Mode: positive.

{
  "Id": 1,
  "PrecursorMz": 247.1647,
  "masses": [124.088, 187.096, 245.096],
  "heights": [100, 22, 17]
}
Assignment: Ion formula C12H19N6+; adduct and structure open. This scan alone may not settle the call. RT 514 s.
Annotated peaks: 187.096 C10H11N4+ (loss of C2H8N2); 124.088 C6H10N3+

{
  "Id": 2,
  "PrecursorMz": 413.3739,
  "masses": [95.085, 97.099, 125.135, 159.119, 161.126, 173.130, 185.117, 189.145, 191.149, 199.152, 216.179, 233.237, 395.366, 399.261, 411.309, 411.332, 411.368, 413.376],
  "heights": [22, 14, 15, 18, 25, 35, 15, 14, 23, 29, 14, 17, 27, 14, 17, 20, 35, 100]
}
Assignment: Best ion formula, uncertain: C29H49O+. This scan alone may not settle the call. Some main peaks are unassigned, so the spectrum may be mixed. RT 506 s.

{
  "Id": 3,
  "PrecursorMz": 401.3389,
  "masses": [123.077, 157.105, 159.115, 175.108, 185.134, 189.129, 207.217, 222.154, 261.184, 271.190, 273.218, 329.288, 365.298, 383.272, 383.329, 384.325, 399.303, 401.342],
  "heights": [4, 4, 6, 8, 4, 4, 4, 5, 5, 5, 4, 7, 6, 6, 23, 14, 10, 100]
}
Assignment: Best ion formula, uncertain: C27H45O2+. RT 504 s.

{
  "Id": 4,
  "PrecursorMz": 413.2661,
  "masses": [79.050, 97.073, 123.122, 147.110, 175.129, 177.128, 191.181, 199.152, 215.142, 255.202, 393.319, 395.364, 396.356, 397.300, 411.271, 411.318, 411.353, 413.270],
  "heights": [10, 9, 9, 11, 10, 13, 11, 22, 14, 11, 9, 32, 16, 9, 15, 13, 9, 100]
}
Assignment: Best ion formula, uncertain: C24H38NaO4+. This scan alone may not settle the call. RT 504 s.

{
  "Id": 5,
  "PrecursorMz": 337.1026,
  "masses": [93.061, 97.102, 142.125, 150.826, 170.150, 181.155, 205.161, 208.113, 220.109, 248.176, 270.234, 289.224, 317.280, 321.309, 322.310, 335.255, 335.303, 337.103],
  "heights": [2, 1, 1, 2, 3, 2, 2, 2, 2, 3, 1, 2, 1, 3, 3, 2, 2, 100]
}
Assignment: Best ion formula, uncertain: C18H18NaO5+. Another ion of the same compound would help confirm this. RT 509 s.

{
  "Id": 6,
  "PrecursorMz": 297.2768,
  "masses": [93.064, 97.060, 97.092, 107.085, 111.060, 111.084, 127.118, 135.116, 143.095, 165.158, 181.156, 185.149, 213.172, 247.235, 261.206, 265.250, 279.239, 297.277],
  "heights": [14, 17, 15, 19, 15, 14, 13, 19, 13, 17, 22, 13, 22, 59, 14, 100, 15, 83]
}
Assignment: Best ion formula, uncertain: C19H37O2+. Some main peaks are unassigned, so the spectrum may be mixed. RT 516 s.

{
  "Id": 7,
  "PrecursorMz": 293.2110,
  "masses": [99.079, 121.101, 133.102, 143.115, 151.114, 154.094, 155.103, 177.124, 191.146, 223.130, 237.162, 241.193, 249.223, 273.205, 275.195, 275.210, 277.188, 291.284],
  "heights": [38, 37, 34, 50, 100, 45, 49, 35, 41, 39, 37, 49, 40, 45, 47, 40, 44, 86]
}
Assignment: Losses from the precursor: HF to 273.205, CO2 to 249.223. RT 513 s.

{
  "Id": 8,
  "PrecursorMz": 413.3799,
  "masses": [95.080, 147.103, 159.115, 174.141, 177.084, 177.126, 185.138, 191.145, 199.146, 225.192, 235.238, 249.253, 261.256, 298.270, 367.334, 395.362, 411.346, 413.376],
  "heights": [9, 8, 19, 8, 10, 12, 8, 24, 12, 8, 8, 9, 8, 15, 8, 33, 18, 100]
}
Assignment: Ion formula C29H49O+; adduct and structure open. This scan alone may not settle the call. RT 505 s.

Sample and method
Source given for the study: environmental samples
MS platform: maXis
Study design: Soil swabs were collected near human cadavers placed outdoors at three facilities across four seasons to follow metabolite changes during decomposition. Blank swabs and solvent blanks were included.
Setting: temperate forest facility
Method: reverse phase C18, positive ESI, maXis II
Material: soil swab near human cadaver
Treatment: cadaver decomposition
Study: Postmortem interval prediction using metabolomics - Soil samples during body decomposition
